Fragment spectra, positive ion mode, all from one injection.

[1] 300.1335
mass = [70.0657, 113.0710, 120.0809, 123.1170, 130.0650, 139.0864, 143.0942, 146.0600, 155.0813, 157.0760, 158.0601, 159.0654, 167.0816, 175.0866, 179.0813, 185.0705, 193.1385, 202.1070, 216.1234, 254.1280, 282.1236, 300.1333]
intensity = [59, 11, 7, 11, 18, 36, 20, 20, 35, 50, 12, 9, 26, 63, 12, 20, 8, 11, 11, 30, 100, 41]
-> [M+H]+ of C16H17N3O3; a weak lead is O=C1C2CC3(O)c4ccccc4NC3N2C(=O)C2CCCN12 or something close to it. Likely class: Indoles and derivatives. Retention time: 1.4 min.
Chance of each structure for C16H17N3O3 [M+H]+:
  0.51 O=C1C2CC3(O)c4ccccc4NC3N2C(=O)C2CCCN12
  0.49 other
Assigned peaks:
  300.1333 precursor
  282.1236 C16H16N3O2+
  254.1280 C15H16N3O+
  185.0705 C11H9N2O+
  179.0813 C9H11N2O2+
  175.0866 C10H11N2O+
  167.0816 C8H11N2O2+
  158.0601 C10H8NO+
  157.0760 C10H9N2+
  155.0813 C7H11N2O2+
  146.0600 C9H8NO+
  139.0864 C7H11N2O+
  130.0650 C9H8N+
  120.0809 C8H10N+
  113.0710 C5H9N2O+
  70.0657 C4H8N+

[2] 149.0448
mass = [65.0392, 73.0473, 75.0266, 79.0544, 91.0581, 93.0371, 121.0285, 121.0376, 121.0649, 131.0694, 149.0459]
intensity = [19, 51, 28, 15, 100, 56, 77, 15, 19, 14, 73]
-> Fragments with one fitting formula: 79.0544 C6H7+. Retention time: 1.5 min.

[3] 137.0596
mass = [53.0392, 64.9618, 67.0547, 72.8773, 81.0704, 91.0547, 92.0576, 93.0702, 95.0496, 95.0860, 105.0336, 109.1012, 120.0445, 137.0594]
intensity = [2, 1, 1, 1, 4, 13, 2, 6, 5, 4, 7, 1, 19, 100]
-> Tentatively Methyl benzoate, COC(=O)c1ccccc1 (C8H8O2, [M+H]+). Likely class: Benzene and substituted derivatives. Retention time: 1.7 min.
Chance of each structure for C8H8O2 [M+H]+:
  0.61 Methyl benzoate, COC(=O)c1ccccc1
  0.39 other
Assigned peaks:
  137.0594 precursor
  105.0336 C7H5O+
  95.0496 C6H7O+
  93.0702 C7H9+
  91.0547 C7H7+
  81.0704 C6H9+
  67.0547 C5H7+
  53.0392 C4H5+

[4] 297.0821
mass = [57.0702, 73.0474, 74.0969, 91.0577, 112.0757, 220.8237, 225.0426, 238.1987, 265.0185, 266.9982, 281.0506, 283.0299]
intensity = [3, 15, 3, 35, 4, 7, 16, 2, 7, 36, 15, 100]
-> Likely iron adduct ion: FeC10H25O4S+. Retention time: 1.4 min.

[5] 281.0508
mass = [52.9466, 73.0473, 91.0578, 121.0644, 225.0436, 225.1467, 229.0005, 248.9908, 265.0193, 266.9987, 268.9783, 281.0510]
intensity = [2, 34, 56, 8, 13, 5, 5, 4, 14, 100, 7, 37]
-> Reads as siloxane background ion. Retention time: 1.3 min.

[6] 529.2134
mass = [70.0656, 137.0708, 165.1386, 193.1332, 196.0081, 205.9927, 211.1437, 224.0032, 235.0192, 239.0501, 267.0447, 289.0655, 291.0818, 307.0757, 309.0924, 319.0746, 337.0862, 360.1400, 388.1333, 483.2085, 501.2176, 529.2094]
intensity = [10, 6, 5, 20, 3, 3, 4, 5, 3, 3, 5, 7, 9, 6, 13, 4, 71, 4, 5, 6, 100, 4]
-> Fragments with one fitting formula: 165.1386 C10H17N2+, 137.0708 C7H9N2O+, 70.0656 C4H8N+. Retention time: 1.7 min.

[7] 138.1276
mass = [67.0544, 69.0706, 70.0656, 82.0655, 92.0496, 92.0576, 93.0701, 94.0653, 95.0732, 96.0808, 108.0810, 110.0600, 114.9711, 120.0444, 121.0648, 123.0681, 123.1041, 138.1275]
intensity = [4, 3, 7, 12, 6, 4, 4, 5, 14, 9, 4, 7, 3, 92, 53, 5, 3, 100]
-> Composition C9H16N+; not identified further. Possibly formed in the source. Retention time: 1.7 min.

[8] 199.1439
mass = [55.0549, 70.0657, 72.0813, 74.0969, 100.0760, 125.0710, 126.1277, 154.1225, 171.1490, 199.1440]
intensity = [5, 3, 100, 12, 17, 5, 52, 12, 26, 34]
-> [M+H]+ of C10H18N2O2; a weak lead is 3,6-Diisopropylpiperazine-2,5-dione, CC(C)C1NC(=O)C(C(C)C)NC1=O or something close to it. Likely class: Carboxylic acids and derivatives. Retention time: 1.6 min.
Chance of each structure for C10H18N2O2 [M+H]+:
  0.52 3,6-Diisopropylpiperazine-2,5-dione, CC(C)C1NC(=O)C(C(C)C)NC1=O
  0.48 other
Assigned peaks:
  199.1440 precursor
  171.1490 C9H19N2O+
  154.1225 C9H16NO+
  126.1277 C8H16N+
  125.0710 C6H9N2O+
  100.0760 C5H10NO+
  74.0969 C4H12N+
  72.0813 C4H10N+
  55.0549 C4H7+

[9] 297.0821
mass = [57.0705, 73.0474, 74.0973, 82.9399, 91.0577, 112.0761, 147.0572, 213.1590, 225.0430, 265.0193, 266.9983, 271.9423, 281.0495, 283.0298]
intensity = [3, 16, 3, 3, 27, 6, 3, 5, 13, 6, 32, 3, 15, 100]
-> Likely iron adduct ion: FeC10H25O4S+. Retention time: 1.5 min.

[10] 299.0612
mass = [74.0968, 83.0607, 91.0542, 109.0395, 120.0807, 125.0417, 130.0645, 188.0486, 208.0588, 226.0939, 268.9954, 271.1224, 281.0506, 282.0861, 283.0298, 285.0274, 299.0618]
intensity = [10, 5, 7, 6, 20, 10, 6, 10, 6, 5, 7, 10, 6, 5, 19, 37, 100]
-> Mass differences fit H2O to 281.0506. Fragments with one fitting formula: 109.0395 C5H5N2O+, 91.0542 C7H7+, 83.0607 C4H7N2+, 74.0968 C4H12N+. Retention time: 1.5 min.

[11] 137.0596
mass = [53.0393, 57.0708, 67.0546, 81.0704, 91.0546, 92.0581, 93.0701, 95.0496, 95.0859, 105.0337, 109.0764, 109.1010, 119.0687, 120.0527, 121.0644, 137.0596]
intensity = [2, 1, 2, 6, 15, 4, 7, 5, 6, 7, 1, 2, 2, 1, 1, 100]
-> Tentatively Methyl benzoate, COC(=O)c1ccccc1 (C8H8O2, [M+H]+). Likely class: Benzene and substituted derivatives. Retention time: 1.5 min.
Chance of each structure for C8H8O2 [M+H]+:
  0.63 Methyl benzoate, COC(=O)c1ccccc1
  0.37 other
Assigned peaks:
  137.0596 precursor
  105.0337 C7H5O+
  95.0496 C6H7O+
  93.0701 C7H9+
  91.0546 C7H7+
  81.0704 C6H9+
  67.0546 C5H7+
  53.0393 C4H5+

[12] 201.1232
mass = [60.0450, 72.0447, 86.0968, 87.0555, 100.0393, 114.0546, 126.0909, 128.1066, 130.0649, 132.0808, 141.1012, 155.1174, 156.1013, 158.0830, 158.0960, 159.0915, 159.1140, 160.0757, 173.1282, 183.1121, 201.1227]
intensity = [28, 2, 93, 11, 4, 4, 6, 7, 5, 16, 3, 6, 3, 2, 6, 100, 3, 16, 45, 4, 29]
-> Composition C9H17N2O3+; not identified further. Retention time: 1.3 min.
Chance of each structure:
  0.09 Serylleucine, CC(C)CC(NC(=O)C(N)CO)C(=O)O as [M+H-H2O]+
  0.06 CC(C)CC1N=C(O)C(CO)N=C1O as [M+H]+
  0.85 other
Assigned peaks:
  201.1227 precursor
  173.1282 C8H17N2O2+
  155.1174 C8H15N2O+
  130.0649 C9H8N+
  128.1066 C7H14NO+
  126.0909 C7H12NO+
  87.0555 C3H7N2O+
  86.0968 C5H12N+
  60.0450 C2H6NO+

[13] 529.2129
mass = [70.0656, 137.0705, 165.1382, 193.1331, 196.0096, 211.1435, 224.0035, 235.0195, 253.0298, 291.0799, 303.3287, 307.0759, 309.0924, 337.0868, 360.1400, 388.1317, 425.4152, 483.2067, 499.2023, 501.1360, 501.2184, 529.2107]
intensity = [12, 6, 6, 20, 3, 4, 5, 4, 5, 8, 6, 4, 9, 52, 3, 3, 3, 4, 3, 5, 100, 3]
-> Mass differences fit CO to 501.2184. Fragments with one fitting formula: 70.0656 C4H8N+. Retention time: 1.6 min.

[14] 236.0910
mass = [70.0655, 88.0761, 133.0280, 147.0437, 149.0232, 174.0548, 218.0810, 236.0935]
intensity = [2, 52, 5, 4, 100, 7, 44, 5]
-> Tentatively 2-(morpholine-4-carbonyl)benzoic acid, O=C(O)c1ccccc1C(=O)N1CCOCC1 (C12H13NO4, [M+H]+). Likely class: Oxazinanes. Retention time: 1.6 min.
Chance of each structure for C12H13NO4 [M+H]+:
  0.68 2-(morpholine-4-carbonyl)benzoic acid, O=C(O)c1ccccc1C(=O)N1CCOCC1
  0.32 other
Assigned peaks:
  236.0935 precursor
  218.0810 C12H12NO3+
  174.0548 C10H8NO2+
  149.0232 C8H5O3+
  147.0437 C9H7O2+
  133.0280 C8H5O2+
  88.0761 C4H10NO+

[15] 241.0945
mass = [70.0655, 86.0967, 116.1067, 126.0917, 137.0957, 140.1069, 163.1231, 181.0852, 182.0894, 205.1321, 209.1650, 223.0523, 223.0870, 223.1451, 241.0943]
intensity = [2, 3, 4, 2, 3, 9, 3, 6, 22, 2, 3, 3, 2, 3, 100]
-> Composition C12H14N2NaO2+; not identified further. This ion alone may not settle the call. Retention time: 1.6 min.

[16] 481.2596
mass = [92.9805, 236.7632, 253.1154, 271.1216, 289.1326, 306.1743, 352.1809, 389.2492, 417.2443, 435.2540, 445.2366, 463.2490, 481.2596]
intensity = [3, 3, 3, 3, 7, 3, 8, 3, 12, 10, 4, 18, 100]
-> Mass differences fit H2O to 463.2490, CH2O2 to 435.2540, CH2O2 + H2O to 417.2443. Retention time: 1.6 min.

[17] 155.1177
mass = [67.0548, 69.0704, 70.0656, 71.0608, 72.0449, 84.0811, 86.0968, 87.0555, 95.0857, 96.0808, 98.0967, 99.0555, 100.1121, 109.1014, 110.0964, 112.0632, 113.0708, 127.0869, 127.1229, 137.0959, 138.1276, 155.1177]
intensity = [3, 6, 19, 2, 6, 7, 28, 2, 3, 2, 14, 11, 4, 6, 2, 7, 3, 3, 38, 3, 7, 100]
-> Likely formula C8H14N2O ([M+H]+, ion C8H15N2O+). Retention time: 1.5 min.
Assigned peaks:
  155.1177 precursor
  127.1229 C7H15N2+
  127.0869 C6H11N2O+
  113.0708 C5H9N2O+
  110.0964 C7H12N+
  100.1121 C6H14N+
  99.0555 C4H7N2O+
  98.0967 C6H12N+
  96.0808 C6H10N+
  95.0857 C7H11+
  87.0555 C3H7N2O+
  86.0968 C5H12N+
  84.0811 C5H10N+
  72.0449 C3H6NO+
  71.0608 C3H7N2+
  70.0656 C4H8N+
  69.0704 C5H9+
  67.0548 C5H7+

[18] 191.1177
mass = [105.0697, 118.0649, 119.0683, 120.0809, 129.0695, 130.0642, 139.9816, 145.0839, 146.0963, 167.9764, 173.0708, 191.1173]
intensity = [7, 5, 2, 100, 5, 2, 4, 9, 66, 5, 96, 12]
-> Tentative composition C11H15N2O+. This ion alone may not settle the call. Retention time: 1.4 min.
Assigned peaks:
  191.1173 precursor
  146.0963 C10H12N+
  129.0695 C10H9+
  120.0809 C8H10N+
  118.0649 C8H8N+
  105.0697 C8H9+

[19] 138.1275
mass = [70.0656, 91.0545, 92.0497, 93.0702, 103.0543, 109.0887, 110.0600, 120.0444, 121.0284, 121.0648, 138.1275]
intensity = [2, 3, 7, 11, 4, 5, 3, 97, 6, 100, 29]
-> Tentative composition C9H16N+. Possibly formed in the source. Much of the strong signal is not assigned to this ion. Retention time: 1.4 min.

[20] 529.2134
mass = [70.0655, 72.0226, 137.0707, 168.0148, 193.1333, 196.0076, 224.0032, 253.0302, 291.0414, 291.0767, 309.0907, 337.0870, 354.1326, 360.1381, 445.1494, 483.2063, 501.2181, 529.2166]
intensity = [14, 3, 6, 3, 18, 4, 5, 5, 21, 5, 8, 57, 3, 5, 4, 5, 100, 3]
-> Fragments with one fitting formula: 137.0707 C7H9N2O+, 70.0655 C4H8N+. Retention time: 1.5 min.

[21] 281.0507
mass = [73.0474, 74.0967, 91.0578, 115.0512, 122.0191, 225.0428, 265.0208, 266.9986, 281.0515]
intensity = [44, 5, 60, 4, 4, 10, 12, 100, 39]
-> Reads as siloxane background ion. Retention time: 1.5 min.

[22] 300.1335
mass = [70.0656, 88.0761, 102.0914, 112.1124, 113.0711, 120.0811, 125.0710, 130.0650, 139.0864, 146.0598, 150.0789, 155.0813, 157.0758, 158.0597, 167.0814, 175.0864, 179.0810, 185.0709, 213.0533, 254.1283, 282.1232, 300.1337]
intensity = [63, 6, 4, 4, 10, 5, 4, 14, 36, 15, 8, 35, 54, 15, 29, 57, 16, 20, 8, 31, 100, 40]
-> [M+H]+ of C16H17N3O3; a weak lead is O=C1C2CC3(O)c4ccccc4NC3N2C(=O)C2CCCN12 or something close to it. Likely class: Indoles and derivatives. Retention time: 1.7 min.
Chance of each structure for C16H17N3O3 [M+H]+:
  0.53 O=C1C2CC3(O)c4ccccc4NC3N2C(=O)C2CCCN12
  0.47 other
Assigned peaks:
  300.1337 precursor
  282.1232 C16H16N3O2+
  254.1283 C15H16N3O+
  185.0709 C11H9N2O+
  179.0810 C9H11N2O2+
  175.0864 C10H11N2O+
  167.0814 C8H11N2O2+
  158.0597 C10H8NO+
  157.0758 C10H9N2+
  155.0813 C7H11N2O2+
  146.0598 C9H8NO+
  139.0864 C7H11N2O+
  130.0650 C9H8N+
  120.0811 C8H10N+
  113.0711 C5H9N2O+
  88.0761 C4H10NO+
  70.0656 C4H8N+

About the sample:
Organism or sample type: Streptomyces sp.
Acquired on: Q Exactive HF
Title: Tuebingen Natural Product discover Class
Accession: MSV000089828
